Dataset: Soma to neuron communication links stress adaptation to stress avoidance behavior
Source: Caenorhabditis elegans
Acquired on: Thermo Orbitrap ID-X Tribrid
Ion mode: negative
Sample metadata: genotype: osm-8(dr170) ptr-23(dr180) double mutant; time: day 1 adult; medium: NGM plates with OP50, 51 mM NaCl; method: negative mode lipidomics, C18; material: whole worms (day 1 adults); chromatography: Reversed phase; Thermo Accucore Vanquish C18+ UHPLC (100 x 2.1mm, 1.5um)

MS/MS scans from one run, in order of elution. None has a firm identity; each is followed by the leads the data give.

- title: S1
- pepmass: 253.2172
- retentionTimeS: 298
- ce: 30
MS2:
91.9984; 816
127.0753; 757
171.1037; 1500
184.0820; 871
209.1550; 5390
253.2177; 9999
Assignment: Ion formula probably C16H29O2-.
Fragment ions: 209.1550 C13H21O2- (loss of C3H8) | 253.2177 precursor

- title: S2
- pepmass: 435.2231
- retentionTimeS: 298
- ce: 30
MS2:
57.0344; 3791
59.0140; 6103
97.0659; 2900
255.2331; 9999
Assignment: Ion formula probably C20H35O10-. This ion alone may not settle the call.
Fragment ions: 57.0344 C3H5O- | 59.0140 C2H3O2- | 97.0659 C6H9O- | 255.2331 C16H31O2-

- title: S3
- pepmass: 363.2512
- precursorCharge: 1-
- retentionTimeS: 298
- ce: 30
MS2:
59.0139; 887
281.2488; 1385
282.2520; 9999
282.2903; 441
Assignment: The ion is C20H36NaO4-. This ion alone may not settle the call.

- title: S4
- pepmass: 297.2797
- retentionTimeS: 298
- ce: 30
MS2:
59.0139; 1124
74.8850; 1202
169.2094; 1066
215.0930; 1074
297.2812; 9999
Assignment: Ion formula probably C19H37O2-. This scan alone may not settle the call. The spectrum may be mixed.

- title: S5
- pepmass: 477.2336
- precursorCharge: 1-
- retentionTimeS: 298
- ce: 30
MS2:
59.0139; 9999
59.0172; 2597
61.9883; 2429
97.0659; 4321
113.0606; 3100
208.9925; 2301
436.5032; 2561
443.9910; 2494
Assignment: Ion formula probably C22H37O11-. This scan alone may not settle the call.
Fragment ions: 59.0139 C2H3O2- | 97.0659 C6H9O- | 113.0606 C6H9O2-

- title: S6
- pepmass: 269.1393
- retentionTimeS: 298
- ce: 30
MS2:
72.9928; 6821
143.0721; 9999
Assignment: Ion formula probably C14H21O5-. This scan alone may not settle the call. The spectrum may be mixed.
Fragment ions: 72.9928 C2HO3- | 143.0721 C7H11O3-

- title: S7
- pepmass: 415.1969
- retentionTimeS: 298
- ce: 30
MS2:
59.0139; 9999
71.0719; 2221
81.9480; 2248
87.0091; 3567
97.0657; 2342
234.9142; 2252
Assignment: Ion formula probably C20H31O9-. The spectrum may be mixed.
Fragment ions: 59.0139 C2H3O2- | 87.0091 C3H3O3- | 97.0657 C6H9O-

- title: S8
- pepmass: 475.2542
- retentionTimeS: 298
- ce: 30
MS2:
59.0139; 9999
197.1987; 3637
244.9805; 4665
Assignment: The ion is C23H39O10-. This scan alone may not settle the call. The spectrum may be mixed.
Fragment ions: 59.0139 C2H3O2-

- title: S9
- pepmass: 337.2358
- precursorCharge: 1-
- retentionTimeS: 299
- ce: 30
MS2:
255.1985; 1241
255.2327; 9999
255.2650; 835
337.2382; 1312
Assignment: Ion formula probably C18H34NaO4-. This ion alone may not settle the call.
Fragment ions: 255.2327 C16H31O2- (loss of C2H3NaO2) | 337.2382 precursor

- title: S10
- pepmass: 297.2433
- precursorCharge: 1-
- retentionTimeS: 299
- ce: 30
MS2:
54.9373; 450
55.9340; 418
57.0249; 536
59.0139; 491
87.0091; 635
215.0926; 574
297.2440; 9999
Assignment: The ion is C18H33O3-. This scan alone may not settle the call. The spectrum may be mixed.

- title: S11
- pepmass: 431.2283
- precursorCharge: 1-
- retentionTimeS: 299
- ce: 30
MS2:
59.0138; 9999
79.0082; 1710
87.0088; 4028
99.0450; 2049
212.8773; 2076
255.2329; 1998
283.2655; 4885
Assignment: The ion is C21H35O9-. This scan alone may not settle the call.
Fragment ions: 59.0138 C2H3O2- | 87.0088 C3H3O3- | 99.0450 C5H7O2- | 255.2329 C16H31O2-

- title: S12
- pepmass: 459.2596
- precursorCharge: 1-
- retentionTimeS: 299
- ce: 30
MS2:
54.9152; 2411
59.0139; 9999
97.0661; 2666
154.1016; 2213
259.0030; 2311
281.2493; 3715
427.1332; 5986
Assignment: Ion formula probably C23H39O9-. This scan alone may not settle the call. The spectrum may be mixed.
Fragment ions: 59.0139 C2H3O2- | 97.0661 C6H9O- | 281.2493 C18H33O2-

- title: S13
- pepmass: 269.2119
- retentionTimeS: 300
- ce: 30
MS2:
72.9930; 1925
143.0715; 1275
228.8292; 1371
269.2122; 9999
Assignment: Ion formula probably C16H29O3-. The spectrum may be mixed.
Fragment ions: 72.9930 C2HO3- | 143.0715 C7H11O3- | 269.2122 precursor

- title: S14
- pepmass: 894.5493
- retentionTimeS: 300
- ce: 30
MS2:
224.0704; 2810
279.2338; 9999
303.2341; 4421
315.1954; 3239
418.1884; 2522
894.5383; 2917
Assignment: Likely formula C48H82NO12P ([M-H]-, ion C48H81NO12P-).
Fragment ions: 279.2338 C18H31O2-
Ranked candidates for C48H82NO12P [M-H]-: CCC=CCC=CCC=CCC=CCCCCCCC(=O)OCC(COP(=O)([O-])OCC[N+](C)(C)C)OC(=O)CCCC=CCC1C(O)CC(O)OC1C=CC(O)CCCCC: 5% | CCC=CCC=CCC=CCC=CCCCCCCC(=O)OC(COC(=O)CCCC=CCC1C(O)CC(O)OC1C=CC(O)CCCCC)COP(=O)([O-])OCC[N+](C)(C)C: 4% | CCCCCC=CCC=CCC=CCC=CCCCC(=O)OC(COC(=O)CCCC=CCC1C(O)CC(O)OC1C=CC(O)CCCCC)COP(=O)([O-])OCC[N+](C)(C)C: 4% | CCCCCC=CCC=CCC=CCC=CCCCC(=O)OCC(COP(=O)([O-])OCC[N+](C)(C)C)OC(=O)CCCC=CCC1C(O)CC(O)OC1C=CC(O)CCCCC: 3% | none of these: 84%

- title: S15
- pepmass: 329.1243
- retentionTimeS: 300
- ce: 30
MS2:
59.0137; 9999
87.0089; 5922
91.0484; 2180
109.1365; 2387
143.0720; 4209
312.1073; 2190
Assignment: Ion formula probably C15H21O8-. This scan alone may not settle the call. The spectrum may be mixed.
Fragment ions: 59.0137 C2H3O2- | 87.0089 C3H3O3- | 143.0720 C7H11O3-

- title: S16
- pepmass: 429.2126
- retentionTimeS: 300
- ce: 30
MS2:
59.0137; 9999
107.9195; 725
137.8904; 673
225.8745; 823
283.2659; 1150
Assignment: Ion formula probably C21H33O9-. This scan alone may not settle the call. The spectrum may be mixed.
Fragment ions: 59.0137 C2H3O2-

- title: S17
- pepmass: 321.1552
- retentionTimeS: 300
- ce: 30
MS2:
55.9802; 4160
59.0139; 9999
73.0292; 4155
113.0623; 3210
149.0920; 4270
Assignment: Ion formula probably C14H25O8-.
Fragment ions: 59.0139 C2H3O2- | 73.0292 C3H5O2-

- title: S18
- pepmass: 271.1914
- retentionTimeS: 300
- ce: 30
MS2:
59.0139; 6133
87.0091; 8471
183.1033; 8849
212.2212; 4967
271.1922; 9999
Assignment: Ion formula probably C15H27O4-. The spectrum may be mixed.
Fragment ions: 59.0139 C2H3O2- | 87.0091 C3H3O3- | 183.1033 C10H15O3- (loss of C5H12O) | 271.1922 precursor

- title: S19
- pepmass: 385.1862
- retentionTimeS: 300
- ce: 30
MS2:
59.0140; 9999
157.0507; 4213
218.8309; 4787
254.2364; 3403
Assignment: Ion formula probably C19H29O8-. The spectrum may be mixed.
Fragment ions: 59.0140 C2H3O2- | 157.0507 C7H9O4-

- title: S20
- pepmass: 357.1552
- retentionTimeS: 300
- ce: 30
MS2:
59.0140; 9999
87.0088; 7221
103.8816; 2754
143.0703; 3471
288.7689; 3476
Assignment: Ion formula probably C17H25O8-. The spectrum may be mixed.
Fragment ions: 59.0140 C2H3O2- | 87.0088 C3H3O3-

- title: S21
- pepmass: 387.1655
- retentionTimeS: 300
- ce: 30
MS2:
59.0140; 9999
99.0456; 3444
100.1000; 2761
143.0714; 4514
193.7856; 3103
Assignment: Ion formula probably C18H27O9-. The spectrum may be mixed.
Fragment ions: 59.0140 C2H3O2- | 99.0456 C5H7O2- | 143.0714 C7H11O3-

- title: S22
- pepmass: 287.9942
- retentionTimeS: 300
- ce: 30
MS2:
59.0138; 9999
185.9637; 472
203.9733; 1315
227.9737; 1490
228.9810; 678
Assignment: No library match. Candidate ion formulas, none certain: C8H8N3O5P2- (83% of fragment height). Top candidate: [M-H]- of C8H9N3O5P2. Under C8H8N3O5P2-: peaks explained: 227.9737 C6H4N3O3P2-, 203.9733 C4H4N3O3P2-, 59.0138 C2H3O2-. Mass differences fit C2H4O2 to 227.9737.

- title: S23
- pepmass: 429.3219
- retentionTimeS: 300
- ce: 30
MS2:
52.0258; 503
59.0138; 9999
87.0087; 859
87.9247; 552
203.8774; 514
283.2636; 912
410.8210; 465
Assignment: Ion formula probably C24H45O6-.
Fragment ions: 59.0138 C2H3O2- | 87.0087 C3H3O3- | 283.2636 C18H35O2-
Ranked candidates for C24H46O6 [M-H]-: Sorbitan stearate, CCCCCCCCCCCCCCCCCC(=O)OCC(O)C1OCC(O)C1O: 15% | none of these: 85%

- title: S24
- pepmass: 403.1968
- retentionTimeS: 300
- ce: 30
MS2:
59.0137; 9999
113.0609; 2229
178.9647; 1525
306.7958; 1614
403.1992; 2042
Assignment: The ion is C19H31O9-. This scan alone may not settle the call. The spectrum may be mixed.
Fragment ions: 59.0137 C2H3O2- | 113.0609 C6H9O2- | 403.1992 precursor

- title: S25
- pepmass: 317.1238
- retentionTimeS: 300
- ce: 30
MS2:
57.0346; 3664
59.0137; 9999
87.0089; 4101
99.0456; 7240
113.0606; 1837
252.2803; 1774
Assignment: Ion formula probably C14H21O8-. The spectrum may be mixed.
Fragment ions: 57.0346 C3H5O- | 59.0137 C2H3O2- | 87.0089 C3H3O3- | 99.0456 C5H7O2- | 113.0606 C6H9O2-

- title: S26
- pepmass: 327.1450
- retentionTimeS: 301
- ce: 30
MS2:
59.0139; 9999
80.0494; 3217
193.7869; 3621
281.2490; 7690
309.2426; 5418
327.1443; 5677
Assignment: Ion formula probably C16H23O7-. This scan alone may not settle the call. The spectrum may be mixed.

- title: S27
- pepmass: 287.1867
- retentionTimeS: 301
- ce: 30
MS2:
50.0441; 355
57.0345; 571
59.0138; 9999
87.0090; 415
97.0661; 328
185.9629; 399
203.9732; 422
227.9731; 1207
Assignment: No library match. No confident formula. The spectrum may be mixed.

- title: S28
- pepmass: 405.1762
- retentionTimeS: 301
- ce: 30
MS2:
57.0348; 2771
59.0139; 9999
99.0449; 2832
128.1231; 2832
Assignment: Ion formula probably C18H29O10-.
Fragment ions: 57.0348 C3H5O- | 59.0139 C2H3O2- | 99.0449 C5H7O2-

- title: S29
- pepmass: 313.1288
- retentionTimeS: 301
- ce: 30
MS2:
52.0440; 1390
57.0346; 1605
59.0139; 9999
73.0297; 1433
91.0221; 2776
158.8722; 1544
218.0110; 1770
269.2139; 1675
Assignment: Ion formula probably C15H21O7-. This scan alone may not settle the call. The spectrum may be mixed.
Fragment ions: 57.0346 C3H5O- | 59.0139 C2H3O2- | 73.0297 C3H5O2-
